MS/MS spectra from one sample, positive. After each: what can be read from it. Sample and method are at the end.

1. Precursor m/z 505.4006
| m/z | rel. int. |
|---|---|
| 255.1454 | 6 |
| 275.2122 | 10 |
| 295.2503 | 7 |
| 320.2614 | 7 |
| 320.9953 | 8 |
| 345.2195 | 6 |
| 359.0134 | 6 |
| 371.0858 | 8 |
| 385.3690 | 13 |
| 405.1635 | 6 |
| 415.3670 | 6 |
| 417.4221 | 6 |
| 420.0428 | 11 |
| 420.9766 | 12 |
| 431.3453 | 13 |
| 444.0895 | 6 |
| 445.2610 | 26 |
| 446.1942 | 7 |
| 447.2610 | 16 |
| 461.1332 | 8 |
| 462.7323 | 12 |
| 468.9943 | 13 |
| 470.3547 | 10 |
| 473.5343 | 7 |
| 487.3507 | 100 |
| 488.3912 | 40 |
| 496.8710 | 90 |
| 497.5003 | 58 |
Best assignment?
Best ion formula, uncertain: C30H53N2O4+. This scan alone may not settle the call. Some main peaks are unassigned, so the spectrum may be mixed. tR 17.3 min.

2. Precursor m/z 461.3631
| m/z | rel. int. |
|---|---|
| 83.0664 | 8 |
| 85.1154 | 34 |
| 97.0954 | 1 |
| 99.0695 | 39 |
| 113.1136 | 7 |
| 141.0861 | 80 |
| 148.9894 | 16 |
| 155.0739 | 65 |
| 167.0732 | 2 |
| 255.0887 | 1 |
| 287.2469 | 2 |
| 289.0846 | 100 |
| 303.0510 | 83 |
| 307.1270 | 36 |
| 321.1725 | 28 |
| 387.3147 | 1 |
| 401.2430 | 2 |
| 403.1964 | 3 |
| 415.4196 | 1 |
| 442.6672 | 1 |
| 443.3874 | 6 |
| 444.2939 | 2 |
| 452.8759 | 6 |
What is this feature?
The ion is C29H49O4+. This scan alone may not settle the call. Some main peaks are unassigned, so the spectrum may be mixed. tR 17.3 min.

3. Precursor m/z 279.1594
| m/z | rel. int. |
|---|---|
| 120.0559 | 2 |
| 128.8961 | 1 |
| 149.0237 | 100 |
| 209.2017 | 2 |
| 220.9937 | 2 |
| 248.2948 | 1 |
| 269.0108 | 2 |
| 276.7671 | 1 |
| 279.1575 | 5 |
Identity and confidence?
Ion C16H23O4+, likely [M+H]+ of C16H22O4; structure open. Class: Benzene and substituted derivatives. Estimated probability 0.88. tR 17.5 min.
Peak formulas, by exact mass: 149.0237 C8H5O3+ (loss of C8H18O) | 279.1575 C16H23O4+ (precursor)
Ranked candidates for C16H22O4 [M+H]+: Diisobutyl phthalate, CC(C)COC(=O)c1ccccc1C(=O)OCC(C)C, p=30% | Dibutyl phthalate, CCCCOC(=O)c1ccccc1C(=O)OCCCC, p=7% | Octyl hydrogen phthalate, CCCCCCCCOC(=O)c1ccccc1C(=O)O, p=6% | something else, p=57%

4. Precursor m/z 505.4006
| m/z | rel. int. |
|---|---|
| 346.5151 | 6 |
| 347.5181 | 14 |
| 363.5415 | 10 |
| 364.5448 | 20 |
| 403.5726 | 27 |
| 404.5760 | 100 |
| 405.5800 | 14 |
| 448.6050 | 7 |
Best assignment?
Best ion formula, uncertain: C30H53N2O4+. This scan alone may not settle the call. tR 17.5 min.

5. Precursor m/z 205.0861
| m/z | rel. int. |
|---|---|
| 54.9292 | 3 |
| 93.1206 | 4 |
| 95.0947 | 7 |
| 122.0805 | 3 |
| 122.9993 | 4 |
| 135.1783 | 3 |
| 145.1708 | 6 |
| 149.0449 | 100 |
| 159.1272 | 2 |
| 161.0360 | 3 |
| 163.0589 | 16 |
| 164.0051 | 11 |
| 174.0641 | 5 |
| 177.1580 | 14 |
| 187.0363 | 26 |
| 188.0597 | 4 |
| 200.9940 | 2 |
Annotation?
The ion is C12H13O3+. This scan alone may not settle the call. Some main peaks are unassigned, so the spectrum may be mixed. tR 17.5 min.

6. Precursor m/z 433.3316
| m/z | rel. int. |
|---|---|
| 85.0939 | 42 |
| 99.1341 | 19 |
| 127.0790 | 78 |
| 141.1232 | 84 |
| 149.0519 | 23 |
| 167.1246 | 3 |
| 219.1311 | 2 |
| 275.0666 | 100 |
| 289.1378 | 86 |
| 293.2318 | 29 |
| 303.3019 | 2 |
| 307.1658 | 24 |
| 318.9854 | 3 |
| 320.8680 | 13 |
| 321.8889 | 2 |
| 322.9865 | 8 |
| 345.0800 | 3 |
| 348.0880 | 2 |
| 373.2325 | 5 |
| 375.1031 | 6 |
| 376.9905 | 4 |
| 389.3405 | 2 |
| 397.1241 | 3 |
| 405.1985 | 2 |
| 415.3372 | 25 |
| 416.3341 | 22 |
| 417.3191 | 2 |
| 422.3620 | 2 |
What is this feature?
Best ion formula, uncertain: C27H45O4+. This scan alone may not settle the call. Some main peaks are unassigned, so the spectrum may be mixed. tR 17.6 min.

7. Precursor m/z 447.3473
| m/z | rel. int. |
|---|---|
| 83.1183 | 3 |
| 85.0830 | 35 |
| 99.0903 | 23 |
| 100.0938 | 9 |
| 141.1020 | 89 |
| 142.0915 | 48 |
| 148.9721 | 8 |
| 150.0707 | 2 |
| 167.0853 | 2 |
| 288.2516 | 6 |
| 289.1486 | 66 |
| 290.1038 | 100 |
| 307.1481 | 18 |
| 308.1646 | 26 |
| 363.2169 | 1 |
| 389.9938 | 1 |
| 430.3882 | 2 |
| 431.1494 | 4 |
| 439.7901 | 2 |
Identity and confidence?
Best ion formula, uncertain: C28H47O4+. This scan alone may not settle the call. Some main peaks are unassigned, so the spectrum may be mixed. tR 17.9 min.

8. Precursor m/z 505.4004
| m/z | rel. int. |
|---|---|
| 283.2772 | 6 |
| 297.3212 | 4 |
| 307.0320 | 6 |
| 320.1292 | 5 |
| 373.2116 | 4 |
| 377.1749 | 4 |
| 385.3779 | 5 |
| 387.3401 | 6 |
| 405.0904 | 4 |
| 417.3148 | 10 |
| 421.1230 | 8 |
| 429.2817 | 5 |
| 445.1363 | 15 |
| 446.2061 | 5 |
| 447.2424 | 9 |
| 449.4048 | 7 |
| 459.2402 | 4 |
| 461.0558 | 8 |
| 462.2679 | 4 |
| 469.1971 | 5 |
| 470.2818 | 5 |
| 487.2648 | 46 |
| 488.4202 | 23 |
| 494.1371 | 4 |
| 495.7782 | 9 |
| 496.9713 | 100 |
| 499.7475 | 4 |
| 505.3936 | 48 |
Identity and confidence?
Best ion formula, uncertain: C30H53N2O4+. This scan alone may not settle the call. Some main peaks are unassigned, so the spectrum may be mixed. tR 17.9 min.

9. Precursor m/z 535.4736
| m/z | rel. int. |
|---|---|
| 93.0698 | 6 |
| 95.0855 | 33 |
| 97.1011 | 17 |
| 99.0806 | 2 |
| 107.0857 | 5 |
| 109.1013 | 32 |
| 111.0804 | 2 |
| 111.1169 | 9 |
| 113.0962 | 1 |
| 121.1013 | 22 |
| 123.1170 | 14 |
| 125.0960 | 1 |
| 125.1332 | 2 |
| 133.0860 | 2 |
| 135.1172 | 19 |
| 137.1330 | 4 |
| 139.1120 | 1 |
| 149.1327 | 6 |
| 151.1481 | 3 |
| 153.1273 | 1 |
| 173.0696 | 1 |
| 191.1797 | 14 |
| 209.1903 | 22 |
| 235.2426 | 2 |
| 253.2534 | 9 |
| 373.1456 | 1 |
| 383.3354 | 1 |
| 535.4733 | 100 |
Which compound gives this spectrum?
Best ion formula, uncertain: C34H63O4+. tR 17.9 min.
Peak formulas, by exact mass: 93.0698 C7H9+ | 95.0855 C7H11+ | 97.1011 C7H13+ | 99.0806 C6H11O+ | 107.0857 C8H11+ | 109.1013 C8H13+ | 111.0804 C7H11O+ | 111.1169 C8H15+ | 113.0962 C7H13O+ | 121.1013 C9H13+ | 123.1170 C9H15+ | 125.1332 C9H17+ | 135.1172 C10H15+ | 137.1330 C10H17+ | 149.1327 C11H17+ | 151.1481 C11H19+ | 191.1797 C14H23+ | 209.1903 C14H25O+ | 235.2426 C17H31+ | 253.2534 C17H33O+ | 535.4733 C34H63O4+ (precursor)

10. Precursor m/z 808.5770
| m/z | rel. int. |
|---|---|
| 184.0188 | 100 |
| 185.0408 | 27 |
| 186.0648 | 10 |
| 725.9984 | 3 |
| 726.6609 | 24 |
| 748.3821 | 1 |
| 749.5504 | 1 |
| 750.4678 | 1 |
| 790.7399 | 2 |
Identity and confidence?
Best ion formula, uncertain: C46H81NO8P+. The selected precursor is its M+2 isotope peak. tR 18.1 min.

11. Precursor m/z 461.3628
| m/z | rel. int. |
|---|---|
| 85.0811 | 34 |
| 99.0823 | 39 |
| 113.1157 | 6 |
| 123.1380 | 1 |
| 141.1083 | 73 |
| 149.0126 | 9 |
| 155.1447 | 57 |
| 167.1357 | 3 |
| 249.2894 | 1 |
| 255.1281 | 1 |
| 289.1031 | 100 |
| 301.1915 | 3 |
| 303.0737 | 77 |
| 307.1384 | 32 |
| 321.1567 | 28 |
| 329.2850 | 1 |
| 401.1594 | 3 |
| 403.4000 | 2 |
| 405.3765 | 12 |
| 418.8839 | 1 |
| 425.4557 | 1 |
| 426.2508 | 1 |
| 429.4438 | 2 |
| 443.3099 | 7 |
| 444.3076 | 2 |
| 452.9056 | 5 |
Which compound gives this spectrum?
The ion is C29H49O4+. This scan alone may not settle the call. Some main peaks are unassigned, so the spectrum may be mixed. tR 18.2 min.

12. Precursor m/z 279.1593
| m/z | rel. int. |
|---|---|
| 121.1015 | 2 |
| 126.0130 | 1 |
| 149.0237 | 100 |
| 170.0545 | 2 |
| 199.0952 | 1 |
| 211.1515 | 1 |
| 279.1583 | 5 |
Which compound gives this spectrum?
[M+H]+ of C16H22O4; a weak lead is Dibutyl phthalate, CCCCOC(=O)c1ccccc1C(=O)OCCCC or something close to it. Class: Benzene and substituted derivatives. Estimated probability 0.52. tR 18.2 min.
Peak formulas, by exact mass: 149.0237 C8H5O3+ (loss of C8H18O) | 279.1583 C16H23O4+ (precursor)
Ranked candidates for C16H22O4 [M+H]+: Dibutyl phthalate, CCCCOC(=O)c1ccccc1C(=O)OCCCC, p=52% | Octyl hydrogen phthalate, CCCCCCCCOC(=O)c1ccccc1C(=O)O, p=6% | Diisobutyl phthalate, CC(C)COC(=O)c1ccccc1C(=O)OCC(C)C, p=5% | something else, p=37%

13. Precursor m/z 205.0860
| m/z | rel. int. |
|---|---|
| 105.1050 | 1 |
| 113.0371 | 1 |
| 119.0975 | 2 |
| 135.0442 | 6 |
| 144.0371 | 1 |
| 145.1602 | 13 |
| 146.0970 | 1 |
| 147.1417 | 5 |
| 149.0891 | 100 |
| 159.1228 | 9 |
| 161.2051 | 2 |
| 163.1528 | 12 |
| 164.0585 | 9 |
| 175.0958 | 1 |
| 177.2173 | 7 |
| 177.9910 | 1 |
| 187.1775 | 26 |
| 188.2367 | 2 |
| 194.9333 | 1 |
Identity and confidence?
Best ion formula, uncertain: C12H13O3+. This scan alone may not settle the call. Some main peaks are unassigned, so the spectrum may be mixed. tR 18.4 min.

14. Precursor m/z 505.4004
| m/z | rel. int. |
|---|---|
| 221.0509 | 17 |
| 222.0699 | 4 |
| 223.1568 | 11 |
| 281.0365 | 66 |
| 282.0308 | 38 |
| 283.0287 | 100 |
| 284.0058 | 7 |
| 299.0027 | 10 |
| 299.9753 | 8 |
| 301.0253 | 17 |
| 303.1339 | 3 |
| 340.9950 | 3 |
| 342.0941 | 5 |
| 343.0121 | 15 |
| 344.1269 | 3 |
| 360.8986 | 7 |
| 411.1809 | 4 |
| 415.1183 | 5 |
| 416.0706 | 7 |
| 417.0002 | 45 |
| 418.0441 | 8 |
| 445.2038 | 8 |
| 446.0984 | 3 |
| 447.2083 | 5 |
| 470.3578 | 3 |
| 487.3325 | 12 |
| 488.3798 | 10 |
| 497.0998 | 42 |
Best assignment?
Best ion formula, uncertain: C30H53N2O4+. This scan alone may not settle the call. Some main peaks are unassigned, so the spectrum may be mixed. tR 18.6 min.

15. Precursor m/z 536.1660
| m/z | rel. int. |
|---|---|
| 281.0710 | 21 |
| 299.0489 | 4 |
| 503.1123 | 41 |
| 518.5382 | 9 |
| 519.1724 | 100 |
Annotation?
Likely siloxane background ion. This scan alone may not settle the call. Estimated probability 0.93. tR 18.6 min.

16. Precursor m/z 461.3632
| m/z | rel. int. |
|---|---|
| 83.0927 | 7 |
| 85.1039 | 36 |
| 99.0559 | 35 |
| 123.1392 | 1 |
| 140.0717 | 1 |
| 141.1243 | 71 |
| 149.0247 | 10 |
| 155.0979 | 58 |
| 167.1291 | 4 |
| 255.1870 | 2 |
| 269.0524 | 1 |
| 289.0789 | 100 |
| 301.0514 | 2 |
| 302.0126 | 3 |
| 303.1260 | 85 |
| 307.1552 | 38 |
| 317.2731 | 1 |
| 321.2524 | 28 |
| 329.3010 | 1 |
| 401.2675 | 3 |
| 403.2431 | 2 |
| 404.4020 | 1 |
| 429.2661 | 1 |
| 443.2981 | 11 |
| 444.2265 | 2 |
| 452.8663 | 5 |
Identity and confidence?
The ion is C29H49O4+. This scan alone may not settle the call. Some main peaks are unassigned, so the spectrum may be mixed. tR 18.7 min.

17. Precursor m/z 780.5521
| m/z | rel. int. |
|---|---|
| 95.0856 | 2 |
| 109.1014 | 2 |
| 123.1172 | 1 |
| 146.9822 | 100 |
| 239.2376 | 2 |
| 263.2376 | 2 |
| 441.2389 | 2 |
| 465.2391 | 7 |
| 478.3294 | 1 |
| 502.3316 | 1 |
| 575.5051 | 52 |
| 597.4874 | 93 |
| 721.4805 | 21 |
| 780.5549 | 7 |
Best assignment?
Ion C42H80NNaO8P+, likely [M+Na]+ of C42H80NO8P; structure open. Estimated probability 0.83. tR 18.8 min.
Peak formulas, by exact mass: 146.9822 C2H5NaO4P+ | 465.2391 C23H39NaO6P+ | 575.5051 C37H67O4+ | 721.4805 C39H71NaO8P+ (loss of C3H9N) | 780.5549 C42H80NNaO8P+ (precursor)

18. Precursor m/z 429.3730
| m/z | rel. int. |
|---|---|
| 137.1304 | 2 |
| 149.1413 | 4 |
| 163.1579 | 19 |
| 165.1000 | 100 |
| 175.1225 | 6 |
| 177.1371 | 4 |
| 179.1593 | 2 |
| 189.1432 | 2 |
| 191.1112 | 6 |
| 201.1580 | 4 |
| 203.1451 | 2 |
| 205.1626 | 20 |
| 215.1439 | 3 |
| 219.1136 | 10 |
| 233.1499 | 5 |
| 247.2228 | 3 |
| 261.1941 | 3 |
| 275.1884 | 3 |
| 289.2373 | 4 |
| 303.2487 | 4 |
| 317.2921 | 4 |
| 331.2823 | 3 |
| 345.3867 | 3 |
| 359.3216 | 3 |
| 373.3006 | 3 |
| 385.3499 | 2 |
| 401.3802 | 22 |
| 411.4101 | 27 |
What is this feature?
The ion is C29H49O2+. This scan alone may not settle the call. Some main peaks are unassigned, so the spectrum may be mixed. tR 18.8 min.

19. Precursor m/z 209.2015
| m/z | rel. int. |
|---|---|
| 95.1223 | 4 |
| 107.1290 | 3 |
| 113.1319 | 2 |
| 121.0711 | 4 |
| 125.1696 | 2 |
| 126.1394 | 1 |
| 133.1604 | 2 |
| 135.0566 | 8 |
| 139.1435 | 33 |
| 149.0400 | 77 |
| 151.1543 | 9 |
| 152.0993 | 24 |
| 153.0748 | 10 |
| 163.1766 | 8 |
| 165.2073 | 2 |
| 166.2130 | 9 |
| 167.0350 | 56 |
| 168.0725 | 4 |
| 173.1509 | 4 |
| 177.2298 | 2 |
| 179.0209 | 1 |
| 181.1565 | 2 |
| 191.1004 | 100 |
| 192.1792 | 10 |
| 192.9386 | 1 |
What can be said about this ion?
The ion is C13H25N2+. This scan alone may not settle the call. Some main peaks are unassigned, so the spectrum may be mixed. tR 19.0 min.

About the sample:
Acquired on: LTQ Velos ETD
Run type: pooled QC
Method: lipidomics LC-MS/MS positive mode
Data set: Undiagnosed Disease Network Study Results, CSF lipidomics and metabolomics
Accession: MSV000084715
